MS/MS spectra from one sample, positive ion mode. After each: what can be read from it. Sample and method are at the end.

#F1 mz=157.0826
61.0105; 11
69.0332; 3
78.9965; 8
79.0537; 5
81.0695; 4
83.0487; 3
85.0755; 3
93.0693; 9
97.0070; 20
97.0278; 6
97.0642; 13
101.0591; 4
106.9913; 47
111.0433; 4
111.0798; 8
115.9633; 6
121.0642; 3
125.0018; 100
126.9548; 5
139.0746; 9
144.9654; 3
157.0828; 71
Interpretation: Ion formula probably C6H14NaO3+. Much of the strong signal is not assigned to this ion. tR 125 s.

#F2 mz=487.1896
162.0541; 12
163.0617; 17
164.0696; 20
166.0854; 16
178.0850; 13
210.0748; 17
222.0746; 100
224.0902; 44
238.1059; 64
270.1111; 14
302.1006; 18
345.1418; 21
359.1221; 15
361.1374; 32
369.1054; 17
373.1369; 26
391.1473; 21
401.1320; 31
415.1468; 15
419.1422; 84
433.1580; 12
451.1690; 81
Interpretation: Mass differences fit 2 H2O to 451.1690, 3 H2O to 433.1580. Ranked ion formulas (unconfirmed): C21H31N2O11+ (score 0.68, explains 93%). If C21H31N2O11+: assigned ions: 451.1690 C21H27N2O9+, 433.1580 C21H25N2O8+, 419.1422 C20H23N2O8+, 415.1468 C21H23N2O7+, 401.1320 C20H21N2O7+, 391.1473 C19H23N2O7+, 373.1369 C19H21N2O6+, 369.1054 C19H17N2O6+, 361.1374 C18H21N2O6+, 359.1221 C18H19N2O6+, 345.1418 C18H21N2O5+, 238.1059 C12H16NO4+, 224.0902 C11H14NO4+, 222.0746 C11H12NO4+, 210.0748 C10H12NO4+, 178.0850 C10H12NO2+, 166.0854 C9H12NO2+, 164.0696 C9H10NO2+, 162.0541 C9H8NO2+. tR 124 s.

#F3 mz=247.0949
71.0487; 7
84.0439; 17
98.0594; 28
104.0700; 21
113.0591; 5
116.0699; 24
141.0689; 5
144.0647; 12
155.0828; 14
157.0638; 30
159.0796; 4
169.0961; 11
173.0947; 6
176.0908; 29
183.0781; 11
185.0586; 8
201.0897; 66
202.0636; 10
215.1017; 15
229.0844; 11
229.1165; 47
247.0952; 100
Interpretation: Ion formula probably C14H15O4+. tR 126 s.

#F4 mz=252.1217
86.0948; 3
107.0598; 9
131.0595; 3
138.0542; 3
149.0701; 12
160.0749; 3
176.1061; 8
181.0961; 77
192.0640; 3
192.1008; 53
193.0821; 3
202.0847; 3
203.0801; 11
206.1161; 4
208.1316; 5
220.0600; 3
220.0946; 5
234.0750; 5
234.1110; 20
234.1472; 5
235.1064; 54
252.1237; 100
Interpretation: Mass differences fit H2O to 234.1110, C2H4O2 to 192.1008. Small ions: 107.0598 C6H7N2+. tR 146 s.

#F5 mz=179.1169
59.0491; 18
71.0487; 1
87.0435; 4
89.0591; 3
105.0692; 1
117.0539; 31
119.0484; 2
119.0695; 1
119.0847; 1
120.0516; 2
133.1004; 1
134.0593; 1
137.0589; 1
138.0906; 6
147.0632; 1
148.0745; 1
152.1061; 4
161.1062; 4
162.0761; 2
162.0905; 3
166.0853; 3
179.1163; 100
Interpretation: Ion formula C10H15N2O+; adduct and structure open. tR 128 s.

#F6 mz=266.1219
85.0280; 35 (C4H5O2+)
97.0278; 25 (C5H5O2+)
99.0434; 40 (C5H7O2+)
127.0382; 71 (C6H7O3+)
139.0386; 27 (C7H7O3+)
146.0799; 24 (C6H12NO3+)
157.0487; 36 (C7H9O4+)
174.0757; 38 (C7H12NO4+)
192.1006; 25
198.1112; 23
199.0593; 45 (C9H11O5+)
206.1163; 37
217.0698; 24 (C9H13O6+)
220.0958; 31
230.0795; 23
230.1522; 27
234.0914; 35
248.0885; 100
248.1283; 65
248.1639; 58
249.0869; 61
249.1216; 28
Interpretation: Ion formula probably C10H20NO7+. tR 143 s.

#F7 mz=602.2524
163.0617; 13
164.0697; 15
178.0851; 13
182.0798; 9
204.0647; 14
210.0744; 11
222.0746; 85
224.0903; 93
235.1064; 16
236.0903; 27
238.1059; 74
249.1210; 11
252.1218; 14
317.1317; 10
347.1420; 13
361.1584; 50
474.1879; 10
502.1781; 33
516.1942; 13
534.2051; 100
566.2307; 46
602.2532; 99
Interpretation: Mass differences fit 2 H2O to 566.2307. Ranked ion formulas (unconfirmed): C26H40N3O13+ (score 0.19, explains 94%). tR 146 s.

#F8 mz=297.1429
90.0543; 6 (C3H8NO2+)
138.0543; 7 (C7H8NO2+)
185.0907; 27 (C8H13N2O3+)
186.1115; 4
198.0986; 6
224.1139; 12 (C11H16N2O3+•)
225.1219; 17 (C11H17N2O3+)
237.0845; 4
245.1371; 4
248.1086; 5
251.1376; 5 (C13H19N2O3+)
253.1170; 14 (C12H17N2O4+)
255.0958; 100 (C11H15N2O5+)
256.0988; 8
260.1421; 4
267.1319; 4
269.1482; 4
276.1375; 14
281.1479; 11
281.1905; 5
284.1348; 48 (C13H20N2O5+•)
285.1405; 8
Interpretation: Ion formula probably C14H21N2O5+. tR 126 s.

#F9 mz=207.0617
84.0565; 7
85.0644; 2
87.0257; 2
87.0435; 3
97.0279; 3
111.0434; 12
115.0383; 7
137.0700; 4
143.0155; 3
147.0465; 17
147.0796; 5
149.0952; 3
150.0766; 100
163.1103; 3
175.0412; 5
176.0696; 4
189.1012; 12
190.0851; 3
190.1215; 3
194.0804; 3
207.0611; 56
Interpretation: Ion formula C9H12NaO4+; adduct and structure open. Another ion of the same compound would help confirm this. tR 153 s.

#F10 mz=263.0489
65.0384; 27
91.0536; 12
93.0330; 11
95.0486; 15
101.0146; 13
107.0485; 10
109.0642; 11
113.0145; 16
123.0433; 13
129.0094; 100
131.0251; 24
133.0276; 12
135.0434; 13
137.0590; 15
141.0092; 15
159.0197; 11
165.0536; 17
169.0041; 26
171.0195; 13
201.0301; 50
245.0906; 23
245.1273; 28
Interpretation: Small ions: 137.0590 C8H9O2+, 123.0433 C7H7O2+, 109.0642 C7H9O+, 107.0485 C7H7O+, 95.0486 C6H7O+, 93.0330 C6H5O+, 91.0536 C7H7+, 65.0384 C5H5+. Ranked ion formulas (unconfirmed): C11H16ClO3S+ (score 0.08, explains 89%). tR 141 s.

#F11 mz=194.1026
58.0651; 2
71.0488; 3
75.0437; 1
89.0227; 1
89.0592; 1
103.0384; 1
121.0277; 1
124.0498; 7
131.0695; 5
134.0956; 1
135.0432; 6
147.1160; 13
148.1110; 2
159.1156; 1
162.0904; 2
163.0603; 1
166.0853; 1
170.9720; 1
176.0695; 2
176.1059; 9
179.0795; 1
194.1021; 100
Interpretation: Ion formula probably C8H12N5O+. This spectrum alone may not be enough to confirm it. tR 128 s.

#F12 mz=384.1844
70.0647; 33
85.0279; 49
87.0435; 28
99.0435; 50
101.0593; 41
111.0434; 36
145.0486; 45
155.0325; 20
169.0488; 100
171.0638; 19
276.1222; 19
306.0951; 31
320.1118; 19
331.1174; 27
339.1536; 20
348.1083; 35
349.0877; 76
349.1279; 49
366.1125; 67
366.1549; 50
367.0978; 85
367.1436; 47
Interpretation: Ion formula probably C15H30NO10+. Another ion of the same compound would help confirm this. tR 134 s.

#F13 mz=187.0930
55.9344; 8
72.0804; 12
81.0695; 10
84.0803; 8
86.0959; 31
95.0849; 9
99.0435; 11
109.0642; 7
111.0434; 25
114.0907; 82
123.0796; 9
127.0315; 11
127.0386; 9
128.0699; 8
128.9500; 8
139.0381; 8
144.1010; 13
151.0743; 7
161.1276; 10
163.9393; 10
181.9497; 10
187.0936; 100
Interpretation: Small ions: 128.0699 C6H10NO2+, 127.0386 C6H7O3+, 114.0907 C6H12NO+, 111.0434 C6H7O2+, 84.0803 C5H10N+. tR 133 s.

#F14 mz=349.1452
83.0487; 1
110.0595; 1
128.0694; 1
137.0591; 1
152.0698; 1
170.0806; 1
217.1033; 25 (C8H18NaO5+)
299.1237; 1
303.1321; 1
305.1493; 1
317.1099; 1
331.0894; 1
331.1261; 4
331.1639; 1
349.1435; 100 (C13H26NaO9+ (precursor))
Interpretation: C13H26NaO9+; most likely C13H26O9 as [M+Na]+. No structure assigned. Another ion of the same compound would help confirm this. tR 137 s.

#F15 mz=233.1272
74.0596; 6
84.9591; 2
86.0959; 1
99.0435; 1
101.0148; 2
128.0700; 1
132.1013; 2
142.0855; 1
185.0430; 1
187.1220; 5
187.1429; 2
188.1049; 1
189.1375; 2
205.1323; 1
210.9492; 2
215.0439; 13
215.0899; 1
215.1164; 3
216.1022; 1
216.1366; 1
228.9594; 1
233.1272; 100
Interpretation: Ion formula probably C13H17N2O2+. tR 120 s.

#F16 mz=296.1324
75.0435; 5 (C3H7O2+)
83.0486; 3
85.0280; 4 (C4H5O2+)
97.0279; 10 (C5H5O2+)
103.0383; 17 (C4H7O3+)
111.0435; 4
127.0384; 14 (C6H7O3+)
139.0382; 100 (C7H7O3+)
145.0486; 3
151.0383; 7 (C8H7O3+)
179.0327; 5 (C9H7O4+)
183.0642; 13 (C9H11O4+)
211.0587; 10 (C10H11O5+)
229.0693; 7 (C10H13O6+)
232.0956; 5
243.0849; 27 (C11H15O6+)
247.0796; 5 (C10H15O7+)
250.1037; 4
278.1008; 15
278.1382; 8
278.1740; 5
279.1323; 4
Interpretation: Ion formula probably C11H22NO8+. tR 142 s.

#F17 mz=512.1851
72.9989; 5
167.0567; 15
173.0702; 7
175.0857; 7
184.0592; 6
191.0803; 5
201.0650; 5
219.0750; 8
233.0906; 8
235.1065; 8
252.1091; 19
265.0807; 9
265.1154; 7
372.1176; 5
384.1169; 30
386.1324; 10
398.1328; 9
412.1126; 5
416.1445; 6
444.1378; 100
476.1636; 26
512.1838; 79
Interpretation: Likely calcium adduct ion: CaC18H36N2O12+. tR 152 s.

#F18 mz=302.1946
62.0600; 7 (C2H8NO+)
70.0646; 7 (C4H8N+)
72.0804; 10 (C4H10N+)
72.9809; 7
84.0439; 11 (C4H6NO+)
84.0802; 7 (C5H10N+)
86.0595; 6 (C4H8NO+)
86.0958; 20 (C5H12N+)
88.0751; 18 (C4H10NO+)
102.0908; 100 (C5H12NO+)
123.1161; 28 (C9H15+)
128.0694; 6 (C6H10NO2+)
130.0855; 23 (C6H12NO2+)
172.1079; 7
185.1636; 9
210.0750; 13
228.1218; 14 (C11H18NO4+)
239.0896; 6
242.1373; 13 (C12H20NO4+)
267.0839; 7
285.0935; 6
302.1979; 37 (C15H28NO5+ (precursor))
Interpretation: Tentatively CC1(C)CC(OC(=O)CCC(=O)O)CC(C)(C)N1CCO (C15H27NO5, [M+H]+). A better scan would help confirm this. tR 140 s.
Possible structures for C15H27NO5 [M+H]+ (probability): CC1(C)CC(OC(=O)CCC(=O)O)CC(C)(C)N1CCO, p=0.60; CC1(C)CC(O)CC(C)(C)N1CCOC(=O)CCC(=O)O, p=0.04; CCON1C(C)(C)CC(OC(=O)CCC(=O)O)CC1(C)C, p=0.03; CC(O)N1C(C)(C)CC(OC(=O)CCC(=O)O)CC1(C)C, p=0.03; something else, p=0.30

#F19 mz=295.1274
72.0805; 2 (C4H10N+)
86.0959; 32 (C5H12N+)
136.0750; 3 (C8H10NO+)
182.0799; 3 (C9H12NO3+)
192.1009; 4 (C11H14NO2+)
217.0962; 3 (C12H13N2O2+)
219.1117; 2 (C12H15N2O2+)
231.1107; 3 (C13H15N2O2+)
232.0957; 3 (C13H14NO3+)
233.1280; 3 (C13H17N2O2+)
235.1073; 10 (C12H15N2O3+)
245.0911; 3 (C13H13N2O3+)
249.1230; 9
250.1047; 3
251.1375; 3 (C13H19N2O3+)
259.1050; 3
263.1016; 10 (C13H15N2O4+)
277.0806; 3
277.1167; 26 (C14H17N2O4+)
277.1545; 6
278.1012; 6 (C14H16NO5+)
295.1276; 100 (C14H19N2O5+ (precursor))
Interpretation: C14H19N2O5+; most likely C14H18N2O5 as [M+H]+. No structure assigned. tR 150 s.

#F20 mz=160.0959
55.9343; 3
56.9422; 4
59.0491; 8 (C3H7O+)
71.0488; 54 (C4H7O+)
72.9367; 12
84.0440; 2
85.0279; 6 (C4H5O2+)
86.0595; 100 (C4H8NO+)
90.9471; 8
96.0438; 10 (C5H6NO+)
97.9683; 4
99.0435; 2
100.0751; 26 (C5H10NO+)
101.0592; 17 (C5H9O2+)
113.9630; 55
118.0855; 4 (C5H12NO2+)
128.0699; 12 (C6H10NO2+)
131.9735; 28
137.9861; 5
141.9579; 5
142.0852; 2
160.0965; 46 (C7H14NO3+ (precursor))
Interpretation: C7H14NO3+; most likely C7H13NO3 as [M+H]+. No structure assigned. tR 138 s.

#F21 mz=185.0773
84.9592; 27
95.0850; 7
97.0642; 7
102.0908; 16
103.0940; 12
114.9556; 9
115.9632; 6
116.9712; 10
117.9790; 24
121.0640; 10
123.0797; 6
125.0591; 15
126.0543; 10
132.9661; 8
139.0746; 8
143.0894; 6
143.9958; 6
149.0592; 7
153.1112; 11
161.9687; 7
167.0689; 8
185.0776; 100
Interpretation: Small ions: 126.0543 C6H8NO2+. tR 118 s.

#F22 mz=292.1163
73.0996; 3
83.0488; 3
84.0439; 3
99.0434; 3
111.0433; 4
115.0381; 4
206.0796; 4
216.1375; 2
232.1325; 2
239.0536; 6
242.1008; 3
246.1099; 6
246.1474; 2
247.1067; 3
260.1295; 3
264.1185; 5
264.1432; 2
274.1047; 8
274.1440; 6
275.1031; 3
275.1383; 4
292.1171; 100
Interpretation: Ion formula probably C15H18NO5+. tR 143 s.

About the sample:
Listed for the study as a whole: environmental samples, Synechococcus
Instrument: Q Exactive Plus
Preparation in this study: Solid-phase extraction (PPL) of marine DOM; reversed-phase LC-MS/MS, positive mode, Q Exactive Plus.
Method: positive mode MS2, Q Exactive Plus
Material: marine dissolved organic matter mixed with algal extract
Title: DOM Inter-Laboratory-LCMS-2021-Lab030
